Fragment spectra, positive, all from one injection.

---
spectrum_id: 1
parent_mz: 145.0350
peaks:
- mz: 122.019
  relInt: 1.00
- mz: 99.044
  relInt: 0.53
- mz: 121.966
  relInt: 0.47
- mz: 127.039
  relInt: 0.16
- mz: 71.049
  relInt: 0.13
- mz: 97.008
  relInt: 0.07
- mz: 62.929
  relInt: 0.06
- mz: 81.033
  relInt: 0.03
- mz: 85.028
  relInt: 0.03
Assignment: Low-mass fragments fit 99.044 C5H7O2+, 71.049 C4H7O+. Observed at 604 s.

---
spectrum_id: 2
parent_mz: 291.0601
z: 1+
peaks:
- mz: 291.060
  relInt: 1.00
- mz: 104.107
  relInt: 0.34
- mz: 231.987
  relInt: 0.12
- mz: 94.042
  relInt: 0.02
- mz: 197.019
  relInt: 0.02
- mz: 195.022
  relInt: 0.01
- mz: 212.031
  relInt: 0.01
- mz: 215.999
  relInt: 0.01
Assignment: Mass differences fit C3H9N to 231.987. Observed at 604 s.

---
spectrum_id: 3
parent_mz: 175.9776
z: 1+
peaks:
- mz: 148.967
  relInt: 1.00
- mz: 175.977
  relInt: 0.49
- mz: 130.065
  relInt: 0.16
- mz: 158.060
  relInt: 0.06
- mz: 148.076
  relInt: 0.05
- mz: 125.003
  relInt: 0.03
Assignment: Mass differences fit HCN to 148.967. Observed at 608 s.

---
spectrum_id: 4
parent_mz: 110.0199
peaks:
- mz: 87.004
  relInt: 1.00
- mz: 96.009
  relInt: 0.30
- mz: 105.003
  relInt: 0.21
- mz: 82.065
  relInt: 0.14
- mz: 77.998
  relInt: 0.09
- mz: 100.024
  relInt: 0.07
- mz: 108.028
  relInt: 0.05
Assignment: Probably not a sample metabolite as such: magnesium adduct ion, MgC2H4N3O+. Estimated probability 0.92. Observed at 608 s.

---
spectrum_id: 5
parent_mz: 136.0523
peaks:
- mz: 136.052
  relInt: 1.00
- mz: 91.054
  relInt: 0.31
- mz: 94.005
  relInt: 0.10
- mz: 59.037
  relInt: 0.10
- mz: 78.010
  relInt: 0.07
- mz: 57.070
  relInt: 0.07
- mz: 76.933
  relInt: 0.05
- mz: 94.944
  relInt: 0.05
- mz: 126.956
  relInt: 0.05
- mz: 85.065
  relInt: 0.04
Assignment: Mass differences fit C3H6 to 94.005. Low-mass fragments fit 91.054 C7H7+, 85.065 C5H9O+, 57.070 C4H9+. Observed at 609 s.

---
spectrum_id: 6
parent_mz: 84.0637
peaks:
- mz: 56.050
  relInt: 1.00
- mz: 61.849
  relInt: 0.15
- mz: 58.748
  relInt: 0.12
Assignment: Ion C4H7N2+, likely [M+H]+ of C4H6N2; structure open. What was isolated is the M+1 isotope of that ion. Estimated probability 0.75. Observed at 609 s.

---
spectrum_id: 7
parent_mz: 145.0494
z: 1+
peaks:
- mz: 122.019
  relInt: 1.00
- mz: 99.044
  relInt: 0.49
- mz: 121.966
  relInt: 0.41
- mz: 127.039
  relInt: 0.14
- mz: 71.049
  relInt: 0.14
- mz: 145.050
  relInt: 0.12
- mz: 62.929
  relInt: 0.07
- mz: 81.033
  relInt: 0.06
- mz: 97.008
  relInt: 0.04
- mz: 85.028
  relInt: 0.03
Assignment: The ion is C6H9O4+. Some main peaks are unassigned, so the spectrum may be mixed. Observed at 609 s.

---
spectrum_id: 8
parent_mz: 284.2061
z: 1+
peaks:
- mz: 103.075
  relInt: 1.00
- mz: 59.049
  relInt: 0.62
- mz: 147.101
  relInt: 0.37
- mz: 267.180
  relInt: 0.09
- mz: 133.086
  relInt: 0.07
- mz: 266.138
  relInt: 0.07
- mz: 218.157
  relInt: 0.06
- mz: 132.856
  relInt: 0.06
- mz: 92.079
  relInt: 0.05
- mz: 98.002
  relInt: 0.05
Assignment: Likely 2,5,8,11,14,17-Hexaoxaoctadecane, COCCOCCOCCOCCOCCOC (C12H26O6, [M+NH4]+). Estimated probability 0.84. Observed at 609 s.
Chance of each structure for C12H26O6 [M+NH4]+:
  2,5,8,11,14,17-Hexaoxaoctadecane, COCCOCCOCCOCCOCCOC: 84%
  none of these: 16%
Peaks:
  m/z 59.049 C3H7O+
  m/z 103.075 C5H11O2+
  m/z 133.086 C6H13O3+
  m/z 147.101 C7H15O3+
  m/z 267.180 C12H27O6+ (loss of NH3)

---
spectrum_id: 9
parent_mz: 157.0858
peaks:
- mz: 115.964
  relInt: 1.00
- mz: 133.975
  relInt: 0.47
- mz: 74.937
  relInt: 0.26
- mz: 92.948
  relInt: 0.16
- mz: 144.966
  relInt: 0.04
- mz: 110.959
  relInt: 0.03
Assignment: Reads as inorganic or metal-containing ion. Estimated probability 0.80. Observed at 610 s.

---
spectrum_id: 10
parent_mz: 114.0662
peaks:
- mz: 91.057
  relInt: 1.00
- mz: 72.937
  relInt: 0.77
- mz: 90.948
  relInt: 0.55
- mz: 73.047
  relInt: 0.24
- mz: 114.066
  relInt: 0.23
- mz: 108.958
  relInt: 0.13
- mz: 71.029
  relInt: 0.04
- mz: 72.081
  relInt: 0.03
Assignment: Tentative composition C4H8N3O+. This spectrum alone may not be enough to confirm it. Some main peaks are unassigned, so the spectrum may be mixed. Observed at 610 s.

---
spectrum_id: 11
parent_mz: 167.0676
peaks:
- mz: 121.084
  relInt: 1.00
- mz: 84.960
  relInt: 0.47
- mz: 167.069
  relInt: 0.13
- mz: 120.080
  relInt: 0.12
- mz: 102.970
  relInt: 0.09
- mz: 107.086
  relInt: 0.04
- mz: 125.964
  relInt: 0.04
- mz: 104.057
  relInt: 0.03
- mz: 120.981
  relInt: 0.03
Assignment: Reads as inorganic or metal-containing ion. This scan alone may not settle the call. Estimated probability 0.78. Observed at 612 s.

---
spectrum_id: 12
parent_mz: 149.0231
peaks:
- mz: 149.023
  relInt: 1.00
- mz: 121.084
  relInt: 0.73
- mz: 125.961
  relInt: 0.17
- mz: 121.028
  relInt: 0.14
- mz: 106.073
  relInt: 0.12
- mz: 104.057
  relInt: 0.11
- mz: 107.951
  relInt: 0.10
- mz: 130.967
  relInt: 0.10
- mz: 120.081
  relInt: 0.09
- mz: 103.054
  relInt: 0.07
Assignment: Mass differences fit CO to 121.028. Observed at 612 s.

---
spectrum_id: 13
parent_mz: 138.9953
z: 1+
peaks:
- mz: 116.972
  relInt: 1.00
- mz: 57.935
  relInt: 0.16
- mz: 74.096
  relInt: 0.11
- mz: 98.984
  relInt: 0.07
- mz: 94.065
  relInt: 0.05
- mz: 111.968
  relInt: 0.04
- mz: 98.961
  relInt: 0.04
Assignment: Reads as inorganic or metal-containing ion. Estimated probability 0.80. Observed at 613 s.

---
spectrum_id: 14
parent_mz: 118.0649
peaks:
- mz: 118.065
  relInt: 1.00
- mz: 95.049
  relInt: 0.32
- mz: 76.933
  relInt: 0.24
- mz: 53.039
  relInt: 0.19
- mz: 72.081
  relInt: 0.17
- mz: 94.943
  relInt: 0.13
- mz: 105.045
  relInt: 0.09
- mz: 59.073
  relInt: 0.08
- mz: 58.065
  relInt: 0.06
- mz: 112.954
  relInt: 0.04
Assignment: The ion is C8H8N+. Observed at 613 s.

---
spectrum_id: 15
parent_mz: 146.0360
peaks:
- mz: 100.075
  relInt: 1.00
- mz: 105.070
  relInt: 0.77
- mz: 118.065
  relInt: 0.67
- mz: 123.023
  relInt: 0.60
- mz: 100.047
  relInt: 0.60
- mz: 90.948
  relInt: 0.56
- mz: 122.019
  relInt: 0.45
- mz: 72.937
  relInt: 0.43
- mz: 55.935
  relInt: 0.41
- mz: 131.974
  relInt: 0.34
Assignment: Not annotated. Observed at 613 s.

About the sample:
Source: Homo sapiens
This injection: method: LC-MS/MS positive, data-dependent MS2 setting IE2; material: serum
Title: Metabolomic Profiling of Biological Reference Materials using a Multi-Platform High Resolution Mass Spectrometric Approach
Keywords: Metabolomics, Biofluid
